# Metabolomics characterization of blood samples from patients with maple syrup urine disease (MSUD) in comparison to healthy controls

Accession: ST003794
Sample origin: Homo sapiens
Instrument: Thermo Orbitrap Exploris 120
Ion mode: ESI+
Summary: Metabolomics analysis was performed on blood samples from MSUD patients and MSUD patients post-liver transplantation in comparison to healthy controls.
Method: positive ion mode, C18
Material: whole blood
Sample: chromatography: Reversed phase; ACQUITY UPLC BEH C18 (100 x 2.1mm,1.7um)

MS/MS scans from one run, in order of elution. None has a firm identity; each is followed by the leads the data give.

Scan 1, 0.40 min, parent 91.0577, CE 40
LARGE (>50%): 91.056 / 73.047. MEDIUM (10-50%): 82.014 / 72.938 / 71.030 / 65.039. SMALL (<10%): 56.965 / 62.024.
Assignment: Likely siloxane background ion. This scan alone may not settle the call. The spectrum may be mixed.

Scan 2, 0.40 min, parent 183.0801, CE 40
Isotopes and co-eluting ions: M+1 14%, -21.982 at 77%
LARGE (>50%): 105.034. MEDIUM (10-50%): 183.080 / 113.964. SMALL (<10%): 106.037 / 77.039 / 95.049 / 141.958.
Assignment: [M+H]+ of C13H10O; a weak lead is Benzophenone, O=C(c1ccccc1)c1ccccc1 or something close to it. Class: Benzene and substituted derivatives.
Structure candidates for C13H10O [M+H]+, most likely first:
- Benzophenone, O=C(c1ccccc1)c1ccccc1: 0.48
- something else: 0.52
Peak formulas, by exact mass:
- m/z 183.080 C13H11O+ precursor
- m/z 105.034 C7H5O+
- m/z 95.049 C6H7O+
- m/z 77.039 C6H5+

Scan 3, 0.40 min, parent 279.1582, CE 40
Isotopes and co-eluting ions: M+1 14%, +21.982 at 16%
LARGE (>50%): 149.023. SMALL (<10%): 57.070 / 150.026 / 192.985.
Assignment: [M+H]+ of C16H22O4; a weak lead is Dibutyl phthalate, CCCCOC(=O)c1ccccc1C(=O)OCCCC or something close to it. Class: Benzene and substituted derivatives. This scan alone may not settle the call.
Structure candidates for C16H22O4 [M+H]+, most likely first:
- Dibutyl phthalate, CCCCOC(=O)c1ccccc1C(=O)OCCCC: 0.64
- Diisobutyl phthalate, CC(C)COC(=O)c1ccccc1C(=O)OCC(C)C: 0.08
- something else: 0.28
Peak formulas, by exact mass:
- m/z 149.023 C8H5O3+
- m/z 57.070 C4H9+

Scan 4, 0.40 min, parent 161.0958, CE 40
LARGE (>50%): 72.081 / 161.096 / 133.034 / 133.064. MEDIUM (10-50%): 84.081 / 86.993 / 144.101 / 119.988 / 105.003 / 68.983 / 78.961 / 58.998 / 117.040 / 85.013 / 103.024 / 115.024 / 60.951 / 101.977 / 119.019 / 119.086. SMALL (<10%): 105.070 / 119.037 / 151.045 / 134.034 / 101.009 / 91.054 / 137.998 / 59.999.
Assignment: Precursor loses C2H4 to 133.064. By mass alone: 119.086 C9H11+, 105.070 C8H9+, 91.054 C7H7+, 84.081 C5H10N+. No confident formula. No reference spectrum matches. The spectrum may be mixed.

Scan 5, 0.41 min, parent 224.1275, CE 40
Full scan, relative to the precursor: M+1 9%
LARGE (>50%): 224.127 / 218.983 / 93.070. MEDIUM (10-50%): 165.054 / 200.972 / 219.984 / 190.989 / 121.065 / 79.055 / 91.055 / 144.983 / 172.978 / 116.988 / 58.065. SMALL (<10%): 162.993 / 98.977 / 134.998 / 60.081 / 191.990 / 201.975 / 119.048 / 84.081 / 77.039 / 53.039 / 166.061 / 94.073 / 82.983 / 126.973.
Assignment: Ion formula probably C12H18NO3+.

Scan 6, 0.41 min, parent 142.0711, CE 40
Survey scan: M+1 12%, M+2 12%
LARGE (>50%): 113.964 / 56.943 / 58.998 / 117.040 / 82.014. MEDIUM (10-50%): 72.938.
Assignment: Likely inorganic or metal-containing ion. This scan alone may not settle the call.

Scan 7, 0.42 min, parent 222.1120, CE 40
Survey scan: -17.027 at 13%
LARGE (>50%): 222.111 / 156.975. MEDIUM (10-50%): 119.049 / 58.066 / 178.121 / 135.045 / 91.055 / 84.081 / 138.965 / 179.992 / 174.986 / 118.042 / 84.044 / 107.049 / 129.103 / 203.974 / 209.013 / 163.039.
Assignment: Ion formula C12H16NO3+; adduct and structure open.
Peak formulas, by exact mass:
- m/z 222.111 C12H16NO3+ precursor
- m/z 163.039 C9H7O3+
- m/z 135.045 C8H7O2+
- m/z 119.049 C8H7O+
- m/z 118.042 C8H6O+•
- m/z 107.049 C7H7O+
- m/z 91.055 C7H7+
- m/z 84.081 C5H10N+
- m/z 84.044 C4H6NO+
- m/z 58.066 C3H8N+

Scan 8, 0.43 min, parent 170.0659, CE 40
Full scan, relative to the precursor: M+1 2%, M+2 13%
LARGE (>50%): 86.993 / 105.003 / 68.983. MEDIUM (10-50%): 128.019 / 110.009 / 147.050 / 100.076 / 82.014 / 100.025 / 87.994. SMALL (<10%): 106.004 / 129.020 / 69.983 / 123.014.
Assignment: Reads as magnesium adduct ion (MgC6H12NO3+).
